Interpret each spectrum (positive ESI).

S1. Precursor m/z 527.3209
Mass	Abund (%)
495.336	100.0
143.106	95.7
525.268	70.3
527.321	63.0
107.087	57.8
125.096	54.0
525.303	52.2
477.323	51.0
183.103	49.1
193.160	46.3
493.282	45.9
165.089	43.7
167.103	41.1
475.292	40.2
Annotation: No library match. No formula scored well. tR 292 s.

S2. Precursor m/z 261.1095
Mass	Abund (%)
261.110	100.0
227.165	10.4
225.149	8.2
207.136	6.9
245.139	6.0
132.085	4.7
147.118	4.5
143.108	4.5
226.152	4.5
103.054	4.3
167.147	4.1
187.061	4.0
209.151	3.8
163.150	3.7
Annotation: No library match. No formula scored well. Small ions: 147.118 C11H15+, 103.054 C8H7+. tR 359 s.

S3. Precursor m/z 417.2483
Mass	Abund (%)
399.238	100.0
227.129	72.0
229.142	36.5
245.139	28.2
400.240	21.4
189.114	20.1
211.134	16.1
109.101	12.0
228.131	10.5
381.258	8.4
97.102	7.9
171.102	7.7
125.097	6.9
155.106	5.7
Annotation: Ion formula probably C21H37O8+. This ion alone may not settle the call. Confidence 0.74. tR 291 s.
Peak formulas, by exact mass: 399.238: C21H35O7+ (H2O lost) | 245.139: C12H21O5+ | 229.142: C12H21O4+ | 227.129: C12H19O4+ | 211.134: C12H19O3+ | 171.102: C9H15O3+ | 155.106: C9H15O2+ | 125.097: C8H13O+ | 109.101: C8H13+ | 97.102: C7H13+

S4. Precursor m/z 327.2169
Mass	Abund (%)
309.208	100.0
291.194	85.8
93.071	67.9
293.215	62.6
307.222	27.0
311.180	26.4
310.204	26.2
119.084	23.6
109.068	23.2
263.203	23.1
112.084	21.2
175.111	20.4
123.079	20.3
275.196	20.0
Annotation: Ion formula probably C18H31O5+. Some main peaks are unassigned, so the spectrum may be mixed. tR 302 s.

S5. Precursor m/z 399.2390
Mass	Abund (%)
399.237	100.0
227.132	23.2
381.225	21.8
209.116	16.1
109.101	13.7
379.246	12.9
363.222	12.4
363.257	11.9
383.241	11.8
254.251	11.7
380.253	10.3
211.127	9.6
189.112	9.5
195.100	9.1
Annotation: Ion formula probably C21H35O7+. A better scan would help confirm this. tR 294 s.

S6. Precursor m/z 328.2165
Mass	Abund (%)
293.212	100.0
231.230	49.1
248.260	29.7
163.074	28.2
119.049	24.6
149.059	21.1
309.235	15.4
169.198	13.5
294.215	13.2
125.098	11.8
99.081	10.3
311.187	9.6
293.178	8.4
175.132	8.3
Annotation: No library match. No formula scored well. Neutral losses: SO3 to 248.260. Small ions: 99.081 C6H11O+. tR 354 s.

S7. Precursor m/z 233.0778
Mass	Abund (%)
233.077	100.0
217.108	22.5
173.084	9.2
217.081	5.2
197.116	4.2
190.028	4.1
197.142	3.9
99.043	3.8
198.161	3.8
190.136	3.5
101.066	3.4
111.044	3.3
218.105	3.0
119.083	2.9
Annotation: Ion formula probably C11H14NaO4+. A better scan would help confirm this. tR 309 s.

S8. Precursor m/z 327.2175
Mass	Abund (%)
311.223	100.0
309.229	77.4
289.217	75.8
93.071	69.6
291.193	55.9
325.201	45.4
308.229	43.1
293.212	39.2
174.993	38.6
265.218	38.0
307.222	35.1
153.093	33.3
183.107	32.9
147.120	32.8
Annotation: Ion formula probably C18H31O5+. A better scan would help confirm this. tR 307 s.

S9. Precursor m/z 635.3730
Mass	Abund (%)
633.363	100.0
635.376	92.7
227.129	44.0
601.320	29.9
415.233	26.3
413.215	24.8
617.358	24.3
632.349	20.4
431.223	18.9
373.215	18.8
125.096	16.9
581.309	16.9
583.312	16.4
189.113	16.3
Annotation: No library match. No formula scored well. tR 303 s.

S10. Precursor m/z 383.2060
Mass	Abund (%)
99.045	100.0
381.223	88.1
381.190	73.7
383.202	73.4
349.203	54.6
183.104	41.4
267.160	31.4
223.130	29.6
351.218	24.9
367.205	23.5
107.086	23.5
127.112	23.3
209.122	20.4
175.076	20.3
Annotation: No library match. No formula scored well. Small ions: 107.086 C8H11+, 99.045 C5H7O2+. tR 242 s.

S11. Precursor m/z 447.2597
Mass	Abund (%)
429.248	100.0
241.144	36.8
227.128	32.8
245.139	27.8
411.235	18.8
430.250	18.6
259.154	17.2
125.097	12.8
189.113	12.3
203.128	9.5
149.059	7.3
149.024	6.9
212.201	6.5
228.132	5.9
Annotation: Ion formula probably C22H39O9+. tR 286 s.
Peak formulas, by exact mass: 429.248: C22H37O8+ (H2O lost) | 411.235: C22H35O7+ (2 H2O lost) | 259.154: C13H23O5+ | 245.139: C12H21O5+ | 241.144: C13H21O4+ | 227.128: C12H19O4+ | 203.128: C10H19O4+ | 189.113: C9H17O4+ | 149.059: C9H9O2+ | 149.024: C8H5O3+

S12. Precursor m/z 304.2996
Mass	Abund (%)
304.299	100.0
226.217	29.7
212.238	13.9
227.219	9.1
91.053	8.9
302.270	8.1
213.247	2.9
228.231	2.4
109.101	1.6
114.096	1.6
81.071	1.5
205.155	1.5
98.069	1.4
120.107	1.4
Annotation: Ion formula probably C21H38N+. tR 355 s.

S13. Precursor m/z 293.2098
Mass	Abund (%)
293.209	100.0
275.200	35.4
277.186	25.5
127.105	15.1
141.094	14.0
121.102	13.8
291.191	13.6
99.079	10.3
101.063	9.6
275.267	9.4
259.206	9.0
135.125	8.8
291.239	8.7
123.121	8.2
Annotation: Ion formula probably C18H29O3+. A better scan would help confirm this. tR 345 s.

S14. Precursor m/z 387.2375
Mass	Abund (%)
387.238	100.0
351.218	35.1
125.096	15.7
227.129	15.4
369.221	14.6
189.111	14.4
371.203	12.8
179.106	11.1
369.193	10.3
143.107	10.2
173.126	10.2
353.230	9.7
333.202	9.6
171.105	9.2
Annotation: Likely formula C20H34O7 ([M+H]+, ion C20H35O7+). tR 260 s.

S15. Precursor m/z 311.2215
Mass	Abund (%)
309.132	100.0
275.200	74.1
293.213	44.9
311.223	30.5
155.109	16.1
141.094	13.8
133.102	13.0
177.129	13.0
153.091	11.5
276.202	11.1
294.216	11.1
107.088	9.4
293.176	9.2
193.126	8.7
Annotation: Likely formula C18H30O4 ([M+H]+, ion C18H31O4+). tR 283 s.

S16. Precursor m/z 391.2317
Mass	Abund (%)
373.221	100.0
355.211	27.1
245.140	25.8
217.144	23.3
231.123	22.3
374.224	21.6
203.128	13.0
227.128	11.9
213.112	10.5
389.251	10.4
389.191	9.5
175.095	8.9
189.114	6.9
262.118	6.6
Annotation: Ion formula probably C19H35O8+. tR 245 s.
Peak formulas, by exact mass: 373.221: C19H33O7+ (H2O lost) | 355.211: C19H31O6+ (2 H2O lost) | 245.140: C12H21O5+ | 231.123: C11H19O5+ | 227.128: C12H19O4+ | 217.144: C11H21O4+ | 213.112: C11H17O4+ | 203.128: C10H19O4+ | 175.095: C8H15O4+

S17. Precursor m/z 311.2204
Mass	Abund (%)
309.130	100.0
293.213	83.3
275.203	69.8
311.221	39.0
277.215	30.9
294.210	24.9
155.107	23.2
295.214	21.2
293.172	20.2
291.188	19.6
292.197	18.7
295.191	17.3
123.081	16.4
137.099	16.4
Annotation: Likely formula C18H30O4 ([M+H]+, ion C18H31O4+). tR 283 s.

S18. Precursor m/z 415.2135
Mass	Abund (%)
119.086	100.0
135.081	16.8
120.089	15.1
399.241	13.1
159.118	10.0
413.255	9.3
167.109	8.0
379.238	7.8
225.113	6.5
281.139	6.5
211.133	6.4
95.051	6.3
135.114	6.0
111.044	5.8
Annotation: Likely formula C24H30O6 ([M+H]+, ion C24H31O6+). A better scan would help confirm this. Confidence 0.75. tR 326 s.
Peak formulas, by exact mass: 281.139: C15H21O5+ | 225.113: C12H17O4+ | 211.133: C12H19O3+ | 135.081: C9H11O+ | 119.086: C9H11+ | 111.044: C6H7O2+

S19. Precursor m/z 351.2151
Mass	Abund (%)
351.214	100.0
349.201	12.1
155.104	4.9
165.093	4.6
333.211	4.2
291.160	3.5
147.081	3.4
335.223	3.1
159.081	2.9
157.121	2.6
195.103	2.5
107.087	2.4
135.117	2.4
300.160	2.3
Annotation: Ion formula probably C20H31O5+. tR 279 s.

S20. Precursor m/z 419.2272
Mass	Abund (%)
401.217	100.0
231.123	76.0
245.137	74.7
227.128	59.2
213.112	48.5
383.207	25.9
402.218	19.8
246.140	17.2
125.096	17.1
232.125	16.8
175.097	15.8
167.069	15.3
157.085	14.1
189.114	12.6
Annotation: Ion formula probably C20H35O9+. tR 255 s.
Peak formulas, by exact mass: 401.217: C20H33O8+ (H2O lost) | 383.207: C20H31O7+ (2 H2O lost) | 245.137: C12H21O5+ | 231.123: C11H19O5+ | 227.128: C12H19O4+ | 213.112: C11H17O4+ | 175.097: C8H15O4+ | 167.069: C9H11O3+ | 157.085: C8H13O3+ | 125.096: C8H13O+

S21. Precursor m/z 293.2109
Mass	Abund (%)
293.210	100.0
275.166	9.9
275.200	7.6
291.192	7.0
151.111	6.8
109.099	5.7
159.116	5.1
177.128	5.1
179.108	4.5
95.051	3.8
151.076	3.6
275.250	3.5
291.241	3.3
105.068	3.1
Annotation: Ion formula C18H29O3+; adduct and structure open. tR 354 s.

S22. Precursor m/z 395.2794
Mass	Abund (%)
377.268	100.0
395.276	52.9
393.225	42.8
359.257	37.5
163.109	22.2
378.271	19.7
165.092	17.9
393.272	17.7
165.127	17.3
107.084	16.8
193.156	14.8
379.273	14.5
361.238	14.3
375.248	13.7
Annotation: Ion formula probably C23H39O5+. Confidence 0.84. tR 280 s.
Peak formulas, by exact mass: 377.268: C23H37O4+ (H2O lost) | 361.238: C22H33O4+ (CH6O lost) | 359.257: C23H35O3+ (2 H2O lost) | 165.127: C11H17O+ | 165.092: C10H13O2+

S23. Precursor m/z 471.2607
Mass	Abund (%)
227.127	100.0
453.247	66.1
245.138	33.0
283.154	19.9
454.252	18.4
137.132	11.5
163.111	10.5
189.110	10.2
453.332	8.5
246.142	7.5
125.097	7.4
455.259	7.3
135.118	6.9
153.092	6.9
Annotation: Ion formula probably C24H39O9+. Confidence 0.61. tR 298 s.
Peak formulas, by exact mass: 453.247: C24H37O8+ (H2O lost) | 283.154: C15H23O5+ | 245.138: C12H21O5+ | 227.127: C12H19O4+ | 163.111: C11H15O+ | 137.132: C10H17+ | 135.118: C10H15+ | 125.097: C8H13O+

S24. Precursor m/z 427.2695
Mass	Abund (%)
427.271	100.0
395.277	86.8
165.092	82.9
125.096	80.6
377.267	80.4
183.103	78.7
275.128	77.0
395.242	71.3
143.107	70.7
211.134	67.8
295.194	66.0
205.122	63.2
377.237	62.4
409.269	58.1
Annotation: Ion formula probably C23H39O7+. A better scan would help confirm this. tR 257 s.

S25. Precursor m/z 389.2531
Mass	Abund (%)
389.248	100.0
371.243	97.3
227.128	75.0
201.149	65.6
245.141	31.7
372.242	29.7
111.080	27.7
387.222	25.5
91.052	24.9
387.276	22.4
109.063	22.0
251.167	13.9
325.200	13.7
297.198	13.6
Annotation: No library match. Tentative formulas, best first: C21H33N4O3+ (score 0.09, explains 65%). Neutral losses: H2O to 371.243. tR 344 s.

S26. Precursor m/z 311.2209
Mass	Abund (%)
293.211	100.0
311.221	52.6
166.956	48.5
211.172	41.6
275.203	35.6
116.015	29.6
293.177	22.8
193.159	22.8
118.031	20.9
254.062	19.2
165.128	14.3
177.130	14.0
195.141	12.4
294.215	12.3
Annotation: Likely formula C18H30O4 ([M+H]+, ion C18H31O4+). tR 278 s.

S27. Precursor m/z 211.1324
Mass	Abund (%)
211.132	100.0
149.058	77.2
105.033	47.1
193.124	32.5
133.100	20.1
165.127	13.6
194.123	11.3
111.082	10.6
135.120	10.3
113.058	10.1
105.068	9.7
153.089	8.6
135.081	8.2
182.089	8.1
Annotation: Ion formula C12H19O3+; adduct and structure open. A better scan would help confirm this. tR 279 s.

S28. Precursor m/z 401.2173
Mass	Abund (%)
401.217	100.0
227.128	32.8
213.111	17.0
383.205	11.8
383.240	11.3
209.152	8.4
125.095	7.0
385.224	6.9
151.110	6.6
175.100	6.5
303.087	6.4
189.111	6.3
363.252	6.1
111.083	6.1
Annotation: Ion formula probably C20H33O8+. A better scan would help confirm this. tR 256 s.

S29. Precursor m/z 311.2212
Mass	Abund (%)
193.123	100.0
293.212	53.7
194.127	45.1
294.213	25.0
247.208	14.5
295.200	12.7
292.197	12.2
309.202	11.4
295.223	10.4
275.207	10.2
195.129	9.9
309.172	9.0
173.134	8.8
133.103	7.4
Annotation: Likely formula C18H30O4 ([M+H]+, ion C18H31O4+). Confidence 0.78. tR 359 s.
Peak formulas, by exact mass: 293.212: C18H29O3+ (H2O lost) | 193.123: C12H17O2+

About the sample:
Study organism: Homo sapiens
Acquired on: maXis
Preparation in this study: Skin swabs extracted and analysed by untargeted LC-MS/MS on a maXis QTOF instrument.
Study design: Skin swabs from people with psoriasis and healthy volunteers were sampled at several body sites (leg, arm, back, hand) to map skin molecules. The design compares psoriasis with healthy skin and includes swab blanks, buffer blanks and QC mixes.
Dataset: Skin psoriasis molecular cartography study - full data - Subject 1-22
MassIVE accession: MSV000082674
